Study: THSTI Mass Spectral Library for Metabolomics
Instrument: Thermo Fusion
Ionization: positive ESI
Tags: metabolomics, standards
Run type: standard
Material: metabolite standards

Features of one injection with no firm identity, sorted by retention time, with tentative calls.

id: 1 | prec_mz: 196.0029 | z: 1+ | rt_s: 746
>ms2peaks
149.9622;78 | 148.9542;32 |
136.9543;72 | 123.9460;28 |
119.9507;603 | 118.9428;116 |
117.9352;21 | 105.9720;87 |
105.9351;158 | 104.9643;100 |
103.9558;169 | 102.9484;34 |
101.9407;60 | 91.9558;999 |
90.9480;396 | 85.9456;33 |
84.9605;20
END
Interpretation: Reads as inorganic or metal-containing ion.

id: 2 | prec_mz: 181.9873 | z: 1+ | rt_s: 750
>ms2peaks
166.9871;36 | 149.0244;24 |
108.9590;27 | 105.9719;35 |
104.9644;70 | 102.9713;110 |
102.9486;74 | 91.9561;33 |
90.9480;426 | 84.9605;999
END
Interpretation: Reads as inorganic or metal-containing ion. A better scan would help confirm this.

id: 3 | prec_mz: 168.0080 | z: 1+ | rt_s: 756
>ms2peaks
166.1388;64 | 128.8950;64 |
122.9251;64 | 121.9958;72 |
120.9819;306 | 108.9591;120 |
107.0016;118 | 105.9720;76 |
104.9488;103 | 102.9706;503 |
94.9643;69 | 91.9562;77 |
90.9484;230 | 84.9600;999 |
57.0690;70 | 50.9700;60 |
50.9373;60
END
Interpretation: Reads as inorganic or metal-containing ion.

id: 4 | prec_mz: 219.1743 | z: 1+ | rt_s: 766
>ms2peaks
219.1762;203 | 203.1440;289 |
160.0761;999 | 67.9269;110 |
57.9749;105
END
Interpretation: Composition C15H23O+; not identified further. A better scan would help confirm this. Much of the strong signal is not assigned to this ion.

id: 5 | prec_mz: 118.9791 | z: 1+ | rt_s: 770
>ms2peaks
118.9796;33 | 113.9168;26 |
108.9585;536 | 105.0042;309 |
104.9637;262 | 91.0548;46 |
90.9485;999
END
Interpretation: Reads as inorganic or metal-containing ion.

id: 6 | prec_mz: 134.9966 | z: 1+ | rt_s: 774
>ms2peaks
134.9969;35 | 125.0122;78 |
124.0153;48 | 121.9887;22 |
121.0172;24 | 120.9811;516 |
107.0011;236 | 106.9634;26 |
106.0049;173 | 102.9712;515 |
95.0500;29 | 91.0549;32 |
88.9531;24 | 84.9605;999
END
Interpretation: Reads as inorganic or metal-containing ion.

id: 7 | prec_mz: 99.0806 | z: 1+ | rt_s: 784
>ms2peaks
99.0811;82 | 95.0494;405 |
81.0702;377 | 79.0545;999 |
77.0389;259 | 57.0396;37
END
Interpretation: Ion C6H11O+, likely [M+H]+ of C6H10O; structure open.

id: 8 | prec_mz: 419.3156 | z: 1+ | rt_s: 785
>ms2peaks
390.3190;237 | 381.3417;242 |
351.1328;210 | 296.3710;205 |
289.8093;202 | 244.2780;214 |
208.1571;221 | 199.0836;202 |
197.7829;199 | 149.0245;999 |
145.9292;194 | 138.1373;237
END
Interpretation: Ion formula probably C26H43O4+. A better scan would help confirm this. Much of the strong signal is not assigned to this ion.

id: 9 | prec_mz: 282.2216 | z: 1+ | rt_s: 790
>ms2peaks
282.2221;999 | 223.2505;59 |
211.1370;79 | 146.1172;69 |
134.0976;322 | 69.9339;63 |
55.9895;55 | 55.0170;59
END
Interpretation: Composition C20H28N+; not identified further. A better scan would help confirm this.

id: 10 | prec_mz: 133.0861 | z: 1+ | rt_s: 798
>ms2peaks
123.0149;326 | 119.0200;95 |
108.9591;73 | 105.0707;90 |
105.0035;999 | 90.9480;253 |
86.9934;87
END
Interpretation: Ion formula probably C6H13O3+. Much of the strong signal is not assigned to this ion.

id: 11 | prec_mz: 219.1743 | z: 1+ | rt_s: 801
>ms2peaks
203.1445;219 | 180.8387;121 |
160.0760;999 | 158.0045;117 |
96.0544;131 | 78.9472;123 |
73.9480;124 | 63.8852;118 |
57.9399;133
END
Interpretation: Ion formula probably C15H23O+. Much of the strong signal is not assigned to this ion.

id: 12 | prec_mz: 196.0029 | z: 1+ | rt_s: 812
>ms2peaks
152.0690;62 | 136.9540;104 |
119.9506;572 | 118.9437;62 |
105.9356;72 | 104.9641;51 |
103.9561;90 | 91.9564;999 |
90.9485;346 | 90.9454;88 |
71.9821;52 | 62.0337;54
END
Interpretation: Reads as inorganic or metal-containing ion.

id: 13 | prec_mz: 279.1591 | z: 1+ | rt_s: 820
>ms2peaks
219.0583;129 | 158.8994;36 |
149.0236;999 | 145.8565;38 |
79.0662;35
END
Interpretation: Ion C16H23O4+, likely [M+H]+ of C16H22O4; structure open.
Annotated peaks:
- 149.0236: C8H5O3+
Chance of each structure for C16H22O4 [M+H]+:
- Diisobutyl phthalate, CC(C)COC(=O)c1ccccc1C(=O)OCC(C)C: 0.30
- Dibutyl phthalate, CCCCOC(=O)c1ccccc1C(=O)OCCCC: 0.08
- Octyl hydrogen phthalate, CCCCCCCCOC(=O)c1ccccc1C(=O)O: 0.06
- MEHP, CCCCC(CC)COC(=O)c1ccccc1C(=O)O: 0.05
- something else: 0.51

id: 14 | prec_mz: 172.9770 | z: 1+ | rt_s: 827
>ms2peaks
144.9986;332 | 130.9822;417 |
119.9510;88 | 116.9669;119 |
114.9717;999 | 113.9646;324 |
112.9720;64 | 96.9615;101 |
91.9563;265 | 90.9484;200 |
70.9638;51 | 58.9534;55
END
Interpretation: Reads as inorganic or metal-containing ion.

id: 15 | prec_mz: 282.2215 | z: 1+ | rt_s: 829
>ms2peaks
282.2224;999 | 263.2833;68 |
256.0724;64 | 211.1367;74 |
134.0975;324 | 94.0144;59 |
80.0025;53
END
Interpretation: Ion C20H28N+, likely [M+H]+ of C20H27N; structure open. A better scan would help confirm this.
Annotated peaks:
- 134.0975: C9H12N+
- 282.2224: C20H28N+ (precursor)

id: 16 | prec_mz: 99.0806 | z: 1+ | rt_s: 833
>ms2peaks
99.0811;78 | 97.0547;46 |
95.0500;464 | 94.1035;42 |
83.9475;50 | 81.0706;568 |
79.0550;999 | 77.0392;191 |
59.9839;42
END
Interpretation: Ion C6H11O+, likely [M+H]+ of C6H10O; structure open.
